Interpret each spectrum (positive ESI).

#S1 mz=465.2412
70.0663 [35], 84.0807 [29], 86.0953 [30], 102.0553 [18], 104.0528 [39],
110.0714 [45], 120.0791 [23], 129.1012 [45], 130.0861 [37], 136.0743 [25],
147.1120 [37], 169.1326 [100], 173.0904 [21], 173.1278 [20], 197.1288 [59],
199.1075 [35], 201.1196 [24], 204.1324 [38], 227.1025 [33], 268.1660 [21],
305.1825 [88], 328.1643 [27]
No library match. Candidate ion formulas, none certain: C24H37N2O5S+ (95% of fragment height). Low-mass fragments fit 102.0553 C4H8NO2+, 86.0953 C5H12N+, 84.0807 C5H10N+, 70.0663 C4H8N+. Often a marker: 86.0953 (leucine or isoleucine immonium), 84.0807 (lysine or pipecolate immonium), 70.0663 (proline immonium); isomers are possible. RT = 166 s

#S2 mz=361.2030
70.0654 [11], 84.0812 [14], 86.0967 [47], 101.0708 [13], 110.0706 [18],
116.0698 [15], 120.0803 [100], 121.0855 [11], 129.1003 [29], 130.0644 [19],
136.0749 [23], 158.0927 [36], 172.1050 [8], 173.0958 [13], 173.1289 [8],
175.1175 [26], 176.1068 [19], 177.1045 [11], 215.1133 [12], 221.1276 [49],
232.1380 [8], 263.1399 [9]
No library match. No confident formula. Low-mass fragments fit 116.0698 C5H10NO2+, 101.0708 C4H9N2O+, 86.0967 C5H12N+, 84.0812 C5H10N+, 70.0654 C4H8N+. Often a marker: 86.0967 (leucine or isoleucine immonium); isomers are possible. RT = 180 s

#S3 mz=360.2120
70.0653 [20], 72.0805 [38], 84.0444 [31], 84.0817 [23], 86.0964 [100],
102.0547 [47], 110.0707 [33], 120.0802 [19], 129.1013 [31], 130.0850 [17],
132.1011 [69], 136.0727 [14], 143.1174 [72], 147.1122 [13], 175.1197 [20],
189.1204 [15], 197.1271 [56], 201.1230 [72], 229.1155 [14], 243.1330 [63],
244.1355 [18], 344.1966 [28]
[M+H]+ of C16H29N3O6; a weak lead is Glu-Leu-Val, CC(C)CC(NC(=O)C(N)CCC(=O)O)C(=O)NC(C(=O)O)C(C)C or something close to it. RT = 177 s.
Fragment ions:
- 243.1330 C11H19N2O4+ loss of C5H11NO2
- 229.1155 C10H17N2O4+ loss of C6H13NO2
- 201.1230 C9H17N2O3+ loss of C7H13NO3
- 197.1271 C10H17N2O2+ loss of C6H13NO4
- 147.1122 C6H15N2O2+
- 143.1174 C7H15N2O+
- 132.1011 C6H14NO2+
- 130.0850 C6H12NO2+
- 129.1013 C6H13N2O+
- 120.0802 C8H10N+
- 110.0707 C5H8N3+
- 102.0547 C4H8NO2+
- 86.0964 C5H12N+
- 84.0817 C5H10N+
- 84.0444 C4H6NO+
- 72.0805 C4H10N+
- 70.0653 C4H8N+
Candidates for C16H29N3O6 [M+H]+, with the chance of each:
- Val-Glu-Leu, CC(C)CC(NC(=O)C(CCC(=O)O)NC(=O)C(N)C(C)C)C(=O)O, p=0.11
- Glu-Leu-Val, CC(C)CC(NC(=O)C(N)CCC(=O)O)C(=O)NC(C(=O)O)C(C)C, p=0.06
- Val-Glu-Ile, CCC(C)C(NC(=O)C(CCC(=O)O)NC(=O)C(N)C(C)C)C(=O)O, p=0.06
- Glu-Val-Leu, CC(C)CC(NC(=O)C(NC(=O)C(N)CCC(=O)O)C(C)C)C(=O)O, p=0.04
- Glu-Ile-Val, CCC(C)C(NC(=O)C(N)CCC(=O)O)C(=O)NC(C(=O)O)C(C)C, p=0.03
- none of these, p=0.70

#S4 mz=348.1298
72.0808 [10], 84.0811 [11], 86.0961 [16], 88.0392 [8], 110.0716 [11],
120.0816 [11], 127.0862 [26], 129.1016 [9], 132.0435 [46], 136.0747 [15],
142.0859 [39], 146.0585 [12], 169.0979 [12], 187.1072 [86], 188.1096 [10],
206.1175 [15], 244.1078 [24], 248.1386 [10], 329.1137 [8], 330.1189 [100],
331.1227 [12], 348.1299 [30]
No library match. No confident formula. Losses from the precursor: H2O to 330.1189. Low-mass fragments fit 88.0392 C3H6NO2+, 86.0961 C5H12N+, 84.0811 C5H10N+, 72.0808 C4H10N+. Often a marker: 86.0961 (leucine or isoleucine immonium); isomers are possible. RT = 168 s

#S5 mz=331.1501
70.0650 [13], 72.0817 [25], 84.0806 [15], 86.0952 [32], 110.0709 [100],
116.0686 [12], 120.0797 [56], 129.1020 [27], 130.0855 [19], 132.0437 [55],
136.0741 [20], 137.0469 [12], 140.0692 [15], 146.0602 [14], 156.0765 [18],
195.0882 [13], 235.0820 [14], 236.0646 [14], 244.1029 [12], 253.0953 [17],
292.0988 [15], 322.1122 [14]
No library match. Candidate ion formulas, none certain: C14H23N2O7+ (92% of fragment height). Low-mass fragments fit 116.0686 C5H10NO2+, 86.0952 C5H12N+, 84.0806 C5H10N+, 72.0817 C4H10N+, 70.0650 C4H8N+. Often a marker: 86.0952 (leucine or isoleucine immonium), 84.0806 (lysine or pipecolate immonium); isomers are possible. RT = 169 s

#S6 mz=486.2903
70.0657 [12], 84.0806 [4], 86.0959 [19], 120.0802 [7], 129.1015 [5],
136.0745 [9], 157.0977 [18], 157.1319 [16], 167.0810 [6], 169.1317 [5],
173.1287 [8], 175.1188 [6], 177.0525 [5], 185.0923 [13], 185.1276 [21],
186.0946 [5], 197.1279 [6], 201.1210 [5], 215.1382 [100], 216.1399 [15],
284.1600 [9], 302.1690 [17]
Likely formula C22H39N5O7 ([M+H]+, ion C22H40N5O7+). Class: Polypeptides. RT = 179 s.
Fragment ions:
- 284.1600 C13H22N3O4+
- 215.1382 C10H19N2O3+
- 197.1279 C10H17N2O2+
- 185.1276 C9H17N2O2+
- 185.0923 C8H13N2O3+
- 175.1188 C6H15N4O2+
- 173.1287 C8H17N2O2+
- 167.0810 C8H11N2O2+
- 157.0977 C7H13N2O2+
- 136.0745 C8H10NO+
- 129.1015 C6H13N2O+
- 120.0802 C8H10N+
- 86.0959 C5H12N+
- 84.0806 C5H10N+
- 70.0657 C4H8N+

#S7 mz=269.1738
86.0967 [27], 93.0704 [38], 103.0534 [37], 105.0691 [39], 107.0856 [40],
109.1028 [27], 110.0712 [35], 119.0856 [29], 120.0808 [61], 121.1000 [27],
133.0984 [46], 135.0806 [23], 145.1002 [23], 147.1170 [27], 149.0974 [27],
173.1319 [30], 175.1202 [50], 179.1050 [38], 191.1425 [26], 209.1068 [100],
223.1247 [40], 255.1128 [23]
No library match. No confident formula. Low-mass fragments fit 147.1170 C11H15+, 120.0808 C8H10N+, 119.0856 C9H11+, 107.0856 C8H11+, 93.0704 C7H9+, 86.0967 C5H12N+. Often a marker: 120.0808 (phenylalanine immonium), 86.0967 (leucine or isoleucine immonium); isomers are possible. RT = 177 s

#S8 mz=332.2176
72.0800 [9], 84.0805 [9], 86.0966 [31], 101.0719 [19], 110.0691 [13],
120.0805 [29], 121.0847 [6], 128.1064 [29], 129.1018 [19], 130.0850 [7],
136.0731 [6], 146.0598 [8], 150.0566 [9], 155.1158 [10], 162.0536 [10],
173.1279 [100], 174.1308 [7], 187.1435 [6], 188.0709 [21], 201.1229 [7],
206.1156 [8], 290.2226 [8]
Likely formula C15H29N3O5 ([M+H]+, ion C15H30N3O5+). RT = 164 s.
Fragment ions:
- 206.1156 C12H16NO2+ loss of C3H14N2O3
- 201.1229 C9H17N2O3+ loss of C6H13NO2
- 187.1435 C9H19N2O2+ loss of C6H11NO3
- 173.1279 C8H17N2O2+ loss of C7H13NO3
- 162.0536 C9H8NO2+ loss of C6H22N2O3
- 155.1158 C8H15N2O+ loss of C7H15NO4
- 146.0598 C9H8NO+ loss of C6H22N2O4
- 130.0850 C6H12NO2+
- 129.1018 C6H13N2O+
- 128.1064 C7H14NO+
- 120.0805 C8H10N+
- 101.0719 C4H9N2O+
- 86.0966 C5H12N+
- 84.0805 C5H10N+
- 72.0800 C4H10N+
Candidates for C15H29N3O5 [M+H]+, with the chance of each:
- Thr-Val-Ile, CCC(C)C(NC(=O)C(NC(=O)C(N)C(C)O)C(C)C)C(=O)O, p=0.19
- Thr-Val-Leu, CC(C)CC(NC(=O)C(NC(=O)C(N)C(C)O)C(C)C)C(=O)O, p=0.17
- none of these, p=0.64

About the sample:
Source: Mus musculus
Mass spectrometer: maXis
Preparation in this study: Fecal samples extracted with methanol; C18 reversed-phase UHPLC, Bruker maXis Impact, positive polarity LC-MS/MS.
Run details: method: C18 RP-UHPLC, positive mode, maXis Impact; material: feces; extract: methanol
Data set: SEED Mouse Fecal
